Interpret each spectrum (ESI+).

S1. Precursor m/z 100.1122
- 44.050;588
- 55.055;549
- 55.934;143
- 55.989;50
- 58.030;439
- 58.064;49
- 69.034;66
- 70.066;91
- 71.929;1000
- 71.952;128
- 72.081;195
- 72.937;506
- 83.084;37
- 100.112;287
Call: Likely formula C6H13N ([M+H]+, ion C6H14N+). Much of the strong signal is not assigned to this ion.

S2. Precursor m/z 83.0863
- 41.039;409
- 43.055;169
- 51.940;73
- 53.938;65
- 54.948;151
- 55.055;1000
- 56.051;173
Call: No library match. No formula scored well. Neutral losses: C2H4 to 55.055, C3H6 to 41.039. Fragments with one fitting formula: 55.055 C4H7+, 43.055 C3H7+, 41.039 C3H5+.

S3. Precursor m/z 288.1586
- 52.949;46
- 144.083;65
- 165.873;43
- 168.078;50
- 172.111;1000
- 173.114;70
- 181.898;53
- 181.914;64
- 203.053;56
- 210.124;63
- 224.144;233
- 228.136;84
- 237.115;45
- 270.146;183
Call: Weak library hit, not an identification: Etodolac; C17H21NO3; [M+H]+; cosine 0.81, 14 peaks. Tentative formulas, best first: C17H22NO3+ (45% of fragment height). The first would be C17H21NO3 as [M+H]+. Under C17H22NO3+: fragments: 224.144 C16H18N+, 172.111 C12H14N+.

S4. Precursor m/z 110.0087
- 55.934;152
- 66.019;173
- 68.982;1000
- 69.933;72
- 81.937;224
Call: Reads as inorganic or metal-containing ion. Estimated probability 0.80.

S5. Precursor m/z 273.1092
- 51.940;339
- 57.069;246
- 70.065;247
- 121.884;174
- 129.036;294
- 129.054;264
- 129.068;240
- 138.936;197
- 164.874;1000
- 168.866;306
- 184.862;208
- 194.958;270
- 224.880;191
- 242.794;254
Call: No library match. No formula scored well. Fragments with one fitting formula: 70.065 C4H8N+, 57.069 C4H9+. Often a marker: 70.065 (proline immonium); isomers are possible.

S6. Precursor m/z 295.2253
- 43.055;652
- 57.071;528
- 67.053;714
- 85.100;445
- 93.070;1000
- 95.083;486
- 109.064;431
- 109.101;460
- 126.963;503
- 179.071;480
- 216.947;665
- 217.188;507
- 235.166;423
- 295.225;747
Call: Ion formula probably C18H31O3+. Much of the strong signal is not assigned to this ion.

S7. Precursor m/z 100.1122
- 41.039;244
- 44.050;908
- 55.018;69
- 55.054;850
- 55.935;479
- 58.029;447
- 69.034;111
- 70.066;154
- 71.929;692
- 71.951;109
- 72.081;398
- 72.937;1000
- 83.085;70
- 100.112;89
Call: Likely formula C6H13N ([M+H]+, ion C6H14N+).

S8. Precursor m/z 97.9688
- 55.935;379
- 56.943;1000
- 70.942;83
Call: Reads as inorganic or metal-containing ion. Estimated probability 0.80.

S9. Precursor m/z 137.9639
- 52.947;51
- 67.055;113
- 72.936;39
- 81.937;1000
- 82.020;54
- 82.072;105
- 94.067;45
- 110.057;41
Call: Reads as inorganic or metal-containing ion. Estimated probability 0.80.

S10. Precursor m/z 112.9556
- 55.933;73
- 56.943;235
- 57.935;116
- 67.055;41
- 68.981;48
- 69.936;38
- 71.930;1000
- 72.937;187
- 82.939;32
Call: Reads as inorganic or metal-containing ion. Estimated probability 0.80.

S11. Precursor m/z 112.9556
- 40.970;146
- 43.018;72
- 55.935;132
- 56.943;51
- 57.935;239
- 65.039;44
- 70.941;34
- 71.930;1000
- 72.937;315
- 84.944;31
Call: Reads as inorganic or metal-containing ion. Estimated probability 0.80.

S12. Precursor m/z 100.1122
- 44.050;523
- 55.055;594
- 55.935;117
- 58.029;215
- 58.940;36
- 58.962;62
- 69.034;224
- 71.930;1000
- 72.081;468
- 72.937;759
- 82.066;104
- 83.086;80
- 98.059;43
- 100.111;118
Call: Likely formula C6H13N ([M+H]+, ion C6H14N+).

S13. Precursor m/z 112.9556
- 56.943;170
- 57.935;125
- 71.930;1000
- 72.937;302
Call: Reads as inorganic or metal-containing ion. Estimated probability 0.80.

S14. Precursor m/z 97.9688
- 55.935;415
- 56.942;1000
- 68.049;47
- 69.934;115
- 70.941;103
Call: Reads as inorganic or metal-containing ion. Estimated probability 0.80.

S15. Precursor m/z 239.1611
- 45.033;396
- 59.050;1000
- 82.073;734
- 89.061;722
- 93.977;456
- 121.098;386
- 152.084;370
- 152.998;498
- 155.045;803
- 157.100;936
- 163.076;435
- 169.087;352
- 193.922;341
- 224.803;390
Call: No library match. No formula scored well. Fragments with one fitting formula: 59.050 C3H7O+, 45.033 C2H5O+.

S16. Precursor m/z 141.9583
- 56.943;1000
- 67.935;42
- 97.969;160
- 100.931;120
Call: Reads as inorganic or metal-containing ion. Estimated probability 0.80.

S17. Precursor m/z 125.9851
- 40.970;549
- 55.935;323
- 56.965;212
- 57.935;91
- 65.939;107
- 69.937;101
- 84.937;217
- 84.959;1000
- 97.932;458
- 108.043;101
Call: Reads as inorganic or metal-containing ion. Estimated probability 0.80.

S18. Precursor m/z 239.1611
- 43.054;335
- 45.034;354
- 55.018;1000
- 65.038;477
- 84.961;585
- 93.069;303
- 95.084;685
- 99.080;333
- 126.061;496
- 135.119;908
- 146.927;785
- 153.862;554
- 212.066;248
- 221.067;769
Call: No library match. No formula scored well. Fragments with one fitting formula: 45.034 C2H5O+, 43.054 C3H7+.

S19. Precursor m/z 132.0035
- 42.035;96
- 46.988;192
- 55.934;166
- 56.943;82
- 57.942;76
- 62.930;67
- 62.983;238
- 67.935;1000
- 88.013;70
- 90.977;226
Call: Reads as inorganic or metal-containing ion. Estimated probability 0.80.

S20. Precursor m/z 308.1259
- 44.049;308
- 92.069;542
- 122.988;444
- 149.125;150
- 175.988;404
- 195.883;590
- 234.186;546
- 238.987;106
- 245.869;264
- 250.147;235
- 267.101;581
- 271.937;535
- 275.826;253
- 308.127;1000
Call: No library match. No formula scored well. Fragments with one fitting formula: 44.049 C2H6N+.

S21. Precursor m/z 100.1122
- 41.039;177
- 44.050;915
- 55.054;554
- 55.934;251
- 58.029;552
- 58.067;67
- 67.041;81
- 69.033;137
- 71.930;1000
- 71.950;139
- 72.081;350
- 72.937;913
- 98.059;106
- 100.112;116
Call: Likely formula C6H13N ([M+H]+, ion C6H14N+). Much of the strong signal is not assigned to this ion.

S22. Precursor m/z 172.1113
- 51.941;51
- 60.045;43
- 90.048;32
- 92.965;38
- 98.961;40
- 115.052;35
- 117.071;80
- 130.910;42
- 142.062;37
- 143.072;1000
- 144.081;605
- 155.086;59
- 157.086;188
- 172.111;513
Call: Ion formula probably C12H14N+. The call may need more than this one scan. Estimated probability 0.58.
Structure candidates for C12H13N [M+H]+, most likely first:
  CCc1c[nH]cc1-c1ccccc1 (in silico), p=8%
  N-ethylnaphthalen-1-amine, CCNc1cccc2ccccc12, p=8%
  N-ethylnaphthalen-2-amine, CCNc1ccc2ccccc2c1, p=5%
  other, p=79%
Peak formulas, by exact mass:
  143.072: C10H9N+•
  144.081: C10H10N+
  155.086: C12H11+
  172.111: C12H14N+ (precursor)

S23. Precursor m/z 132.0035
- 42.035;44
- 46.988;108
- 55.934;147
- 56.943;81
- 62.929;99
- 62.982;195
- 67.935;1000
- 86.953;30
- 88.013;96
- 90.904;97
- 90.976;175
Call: Reads as inorganic or metal-containing ion. Estimated probability 0.80.

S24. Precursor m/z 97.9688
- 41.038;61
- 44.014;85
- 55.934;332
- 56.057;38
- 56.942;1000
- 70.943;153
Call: Reads as inorganic or metal-containing ion. Estimated probability 0.80.

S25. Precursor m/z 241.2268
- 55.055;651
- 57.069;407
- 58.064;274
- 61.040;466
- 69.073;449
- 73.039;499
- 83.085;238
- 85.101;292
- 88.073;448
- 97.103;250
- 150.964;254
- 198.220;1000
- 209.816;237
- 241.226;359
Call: Likely formula C14H28N2O ([M+H]+, ion C14H29N2O+).

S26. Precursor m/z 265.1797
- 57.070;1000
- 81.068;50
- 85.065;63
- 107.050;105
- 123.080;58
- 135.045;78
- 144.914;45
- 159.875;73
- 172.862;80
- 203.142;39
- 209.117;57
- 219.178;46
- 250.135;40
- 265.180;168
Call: Ion formula probably C16H25O3+. The call may need more than this one scan. Estimated probability 0.70.
Peak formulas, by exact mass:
  57.070: C4H9+
  85.065: C5H9O+
  123.080: C8H11O+
  209.117: C12H17O3+
  265.180: C16H25O3+ (precursor)

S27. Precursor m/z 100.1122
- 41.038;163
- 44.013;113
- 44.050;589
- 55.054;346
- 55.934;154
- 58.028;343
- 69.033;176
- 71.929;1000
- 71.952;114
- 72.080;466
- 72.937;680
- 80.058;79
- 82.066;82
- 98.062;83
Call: Likely formula C6H13N ([M+H]+, ion C6H14N+). Much of the strong signal is not assigned to this ion.

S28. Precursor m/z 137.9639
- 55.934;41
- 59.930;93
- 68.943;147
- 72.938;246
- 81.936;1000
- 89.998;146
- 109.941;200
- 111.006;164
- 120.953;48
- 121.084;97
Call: Reads as inorganic or metal-containing ion. Estimated probability 0.80.

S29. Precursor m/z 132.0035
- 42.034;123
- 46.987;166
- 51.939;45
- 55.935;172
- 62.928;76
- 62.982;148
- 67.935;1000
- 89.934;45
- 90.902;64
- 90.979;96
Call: Reads as inorganic or metal-containing ion. Estimated probability 0.80.

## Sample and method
Organism or sample type: Homo sapiens
MS platform: 6545 Q-TOF LC/MS
Project: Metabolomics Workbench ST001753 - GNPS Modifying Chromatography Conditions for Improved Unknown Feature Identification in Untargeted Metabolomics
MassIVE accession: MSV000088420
